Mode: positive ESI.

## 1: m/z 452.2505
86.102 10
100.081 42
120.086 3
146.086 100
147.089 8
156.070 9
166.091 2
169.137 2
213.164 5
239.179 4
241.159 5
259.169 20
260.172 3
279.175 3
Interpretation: Best ion formula, uncertain: C20H38NO10+. This spectrum alone may not be enough to confirm it. Much of the strong signal is not assigned to this ion. Elutes at 220 s.

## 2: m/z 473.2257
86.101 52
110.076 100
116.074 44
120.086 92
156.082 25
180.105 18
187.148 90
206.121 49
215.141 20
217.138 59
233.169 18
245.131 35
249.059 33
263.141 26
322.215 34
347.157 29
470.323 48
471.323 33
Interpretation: Fragments with one fitting formula: 156.082 C11H10N+. No confident formula. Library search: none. Elutes at 239 s.

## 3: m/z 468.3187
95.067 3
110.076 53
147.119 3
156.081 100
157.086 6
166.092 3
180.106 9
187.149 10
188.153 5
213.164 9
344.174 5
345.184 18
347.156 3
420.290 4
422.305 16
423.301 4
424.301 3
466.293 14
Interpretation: Best ion formula, uncertain: C26H46NO4S+. This spectrum alone may not be enough to confirm it. Elutes at 258 s.
Assigned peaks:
- m/z 156.081 C11H10N+
- m/z 180.106 C7H18NO2S+
- m/z 187.149 C14H19+
- m/z 213.164 C16H21+

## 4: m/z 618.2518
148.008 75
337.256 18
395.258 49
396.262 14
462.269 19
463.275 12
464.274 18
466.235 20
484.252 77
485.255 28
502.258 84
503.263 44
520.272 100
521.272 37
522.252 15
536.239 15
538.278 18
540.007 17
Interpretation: Best ion formula, uncertain: C26H46NNaO10PS+. Elutes at 260 s.
Chance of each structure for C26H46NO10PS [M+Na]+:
- 0.14 CC(CCC(=O)NCCS(=O)(=O)O)C1CCC2C3C(O)CC4CC(OP(=O)(O)O)CCC4(C)C3CC(O)C12C
- 0.86 none of these
Assigned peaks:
- m/z 148.008 C4H6NO3S+
- m/z 520.272 C26H43NNaO6S+ (loss of H3PO4)

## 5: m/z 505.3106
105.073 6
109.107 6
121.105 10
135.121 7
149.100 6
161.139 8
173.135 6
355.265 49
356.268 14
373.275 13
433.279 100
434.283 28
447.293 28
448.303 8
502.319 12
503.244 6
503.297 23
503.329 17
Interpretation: Formula candidates: C31H41N2O4+ (62% of fragment height). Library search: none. Elutes at 302 s.

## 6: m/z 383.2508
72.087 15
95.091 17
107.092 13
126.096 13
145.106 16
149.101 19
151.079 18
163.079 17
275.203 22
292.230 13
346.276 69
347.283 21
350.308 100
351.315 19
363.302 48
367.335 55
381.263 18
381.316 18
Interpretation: No confident formula. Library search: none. Elutes at 330 s.

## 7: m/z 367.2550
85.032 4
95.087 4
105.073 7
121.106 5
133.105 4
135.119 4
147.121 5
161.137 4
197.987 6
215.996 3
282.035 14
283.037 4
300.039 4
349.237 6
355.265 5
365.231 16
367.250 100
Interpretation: Fragments with one fitting formula: 135.119 C10H15+, 95.087 C7H11+. No confident formula. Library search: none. Elutes at 363 s.

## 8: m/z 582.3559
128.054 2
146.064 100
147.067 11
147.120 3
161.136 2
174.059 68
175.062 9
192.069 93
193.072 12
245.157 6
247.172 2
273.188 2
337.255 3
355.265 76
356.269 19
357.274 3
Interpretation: Best ion formula, uncertain: C30H50N3O6S+. The selected precursor is its M+2 isotope peak. Elutes at 379 s.

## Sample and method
Species: Mus musculus
Instrument: impact
Latitude and longitude as deposited: 32.84 N, 117.26 W
Method: LC-MS C18 positive ESI, maXis Impact
Extract: 50% methanol
Health: Chagas disease (infected)
Treatment: Trypanosoma cruzi infection (CL+Luc)
Infection phase: post
Time: day 28 post-infection
Material: feces
